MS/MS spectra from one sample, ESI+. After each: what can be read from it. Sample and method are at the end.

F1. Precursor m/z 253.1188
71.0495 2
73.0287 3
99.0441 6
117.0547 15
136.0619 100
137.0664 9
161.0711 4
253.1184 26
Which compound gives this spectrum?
Fragments with one fitting formula: 136.0619 C5H6N5+, 117.0547 C5H9O3+, 99.0441 C5H7O2+. RT = 0.4 min

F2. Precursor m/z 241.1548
58.0658 4 C3H8N+
70.0655 2 C4H8N+
84.0810 2 C5H10N+
86.0966 11 C5H12N+
128.1071 2 C7H14NO+
131.1177 2 C6H15N2O+
152.0707 1 C8H10NO2+ loss of C4H11NO
162.0915 19 C10H12NO+ loss of C2H9NO2
196.0972 3 C10H14NO3+ loss of C2H7N
241.1549 100 C12H21N2O3+ (precursor)
Which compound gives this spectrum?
Best ion formula, uncertain: C12H21N2O3+. Estimated probability 0.87. RT = 0.4 min

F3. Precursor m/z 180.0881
70.0655 80 C4H8N+
80.0498 2
84.0446 25 C4H6NO+ loss of C3H4N4
97.0760 3
110.0350 4 C4H4N3O+ loss of C3H6N2
124.0428 4
125.0710 13 C6H9N2O+ loss of CHN3
137.0823 2
153.1023 28
180.0881 100 C7H10N5O+ (precursor)
Which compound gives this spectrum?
Likely formula C7H9N5O ([M+H]+, ion C7H10N5O+). Estimated probability 0.81. RT = 0.4 min.
Ranked candidates for C7H9N5O [M+H]+: 2-ethylimino-3,4-dihydropurin-6-one, CCN=C1NC(=O)C2=NC=NC2N1, p=0.13; 7-azido-4-methyl-1,4-diazabicyclo[4.2.0]oct-2-en-8-one, CN1C=CN2C(=O)C(N=[N+]=[N-])C2C1, p=0.04; not listed, p=0.83

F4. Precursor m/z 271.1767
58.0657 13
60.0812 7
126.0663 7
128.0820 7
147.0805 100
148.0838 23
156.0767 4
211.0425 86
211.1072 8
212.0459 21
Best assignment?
Fragments with one fitting formula: 128.0820 C5H10N3O+, 126.0663 C5H8N3O+, 60.0812 C3H10N+. RT = 0.5 min

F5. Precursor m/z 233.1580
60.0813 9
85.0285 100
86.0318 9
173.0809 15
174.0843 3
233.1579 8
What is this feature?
Composition C11H22NO4+; not identified further. The selected precursor is its M+1 isotope peak. Estimated probability 0.98. RT = 0.6 min

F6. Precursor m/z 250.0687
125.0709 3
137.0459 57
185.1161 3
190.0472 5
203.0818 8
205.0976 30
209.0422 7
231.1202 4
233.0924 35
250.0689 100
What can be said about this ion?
Fragments with one fitting formula: 137.0459 C5H5N4O+. RT = 0.6 min

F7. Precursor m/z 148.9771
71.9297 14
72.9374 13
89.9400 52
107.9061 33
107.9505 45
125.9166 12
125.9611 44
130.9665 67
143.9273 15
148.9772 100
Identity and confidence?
Reads as inorganic or metal-containing ion. Estimated probability 0.80. RT = 0.6 min

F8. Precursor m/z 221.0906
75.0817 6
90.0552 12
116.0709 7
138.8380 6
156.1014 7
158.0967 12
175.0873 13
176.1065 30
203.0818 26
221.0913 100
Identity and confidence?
Fragments with one fitting formula: 116.0709 C5H10NO2+, 90.0552 C3H8NO2+. RT = 0.7 min

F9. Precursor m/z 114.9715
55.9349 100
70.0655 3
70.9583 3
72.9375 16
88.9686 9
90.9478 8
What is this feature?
Reads as inorganic or metal-containing ion. Estimated probability 0.80. RT = 0.7 min

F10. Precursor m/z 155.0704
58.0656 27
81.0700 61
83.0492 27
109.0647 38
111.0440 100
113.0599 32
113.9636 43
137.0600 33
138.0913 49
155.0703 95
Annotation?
Precursor loses H2O to 137.0600, C2H2O to 113.0599, CH2O2 to 109.0647, C2H2O3 to 81.0700. Fragments with one fitting formula: 137.0600 C8H9O2+, 113.0599 C6H9O2+, 111.0440 C6H7O2+, 109.0647 C7H9O+, 83.0492 C5H7O+, 81.0700 C6H9+. RT = 0.7 min

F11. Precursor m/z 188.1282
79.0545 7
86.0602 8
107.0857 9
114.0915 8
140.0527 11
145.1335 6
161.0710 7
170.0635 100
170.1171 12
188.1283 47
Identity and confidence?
Likely formula C9H17NO3 ([M+H]+, ion C9H18NO3+). Some main peaks are unassigned, so the spectrum may be mixed. RT = 0.7 min

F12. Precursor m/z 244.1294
70.0655 100 C4H8N+
80.9828 6
91.8689 8
130.0500 19 C5H8NO3+
147.0767 42 C5H11N2O3+ loss of C5H7NO
163.8492 7
164.0708 8 C9H10NO2+ loss of CH8N2O2
181.0971 32 C9H13N2O2+ loss of CH5NO2
234.0180 7
244.1294 27 C10H18N3O4+ (precursor)
What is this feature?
Likely Pro-Gln, NC(=O)CCC(NC(=O)C1CCCN1)C(=O)O or a close isomer (C10H17N3O4, [M+H]+). Estimated probability 0.83. RT = 0.7 min.
Ranked candidates for C10H17N3O4 [M+H]+: Pro-Gln, NC(=O)CCC(NC(=O)C1CCCN1)C(=O)O, p=0.40; not listed, p=0.60

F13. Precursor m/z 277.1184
70.0655 78 C4H8N+
98.0600 5 C5H8NO+
135.0443 16 C8H7O2+
152.0707 100 C8H10NO2+
220.1348 8
226.8925 6
227.8958 7
259.1102 8
260.1644 7
277.1186 82 C14H17N2O4+ (precursor)
Best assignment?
Tentatively JS-3, O=C1NC(Cc2ccc(O)c(O)c2)C(=O)N2CCCC12 or a related isomer (C14H16N2O4, [M+H]+). Estimated probability 0.60. RT = 0.7 min.
Ranked candidates for C14H16N2O4 [M+H]+: JS-3, O=C1NC(Cc2ccc(O)c(O)c2)C(=O)N2CCCC12, p=0.60; not listed, p=0.40

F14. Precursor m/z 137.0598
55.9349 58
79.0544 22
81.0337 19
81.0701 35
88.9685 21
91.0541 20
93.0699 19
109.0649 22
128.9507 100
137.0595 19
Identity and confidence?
Composition C8H9O2+; not identified further. RT = 0.8 min

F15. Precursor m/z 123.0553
67.0546 8 C5H7+ loss of CN2O
80.0497 13 C5H6N+ loss of HNCO
81.0336 3 C5H5O+ loss of CH2N2
81.0700 6
95.0492 6
95.0856 8
96.0443 5 C5H6NO+ loss of HCN
96.0807 1
111.0554 2
123.0553 100 C6H7N2O+ (precursor)
Identity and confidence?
Likely Nicotinamide, NC(=O)c1cccnc1 (C6H6N2O, [M+H]+). Estimated probability 0.78. RT = 0.8 min.
Ranked candidates for C6H6N2O [M+H]+: Nicotinamide, NC(=O)c1cccnc1, p=0.78; not listed, p=0.22

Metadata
Source: Pseudomonas psychrophila
Mass spectrometer: Q Exactive
Preparation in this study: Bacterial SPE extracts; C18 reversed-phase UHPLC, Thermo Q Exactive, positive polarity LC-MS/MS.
Treatment: 3 mM iron added
Method: C18 RP, positive, Q Exactive
Dose: 3 mM
Data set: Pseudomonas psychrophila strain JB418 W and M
Keywords: bacteria, cheese culture
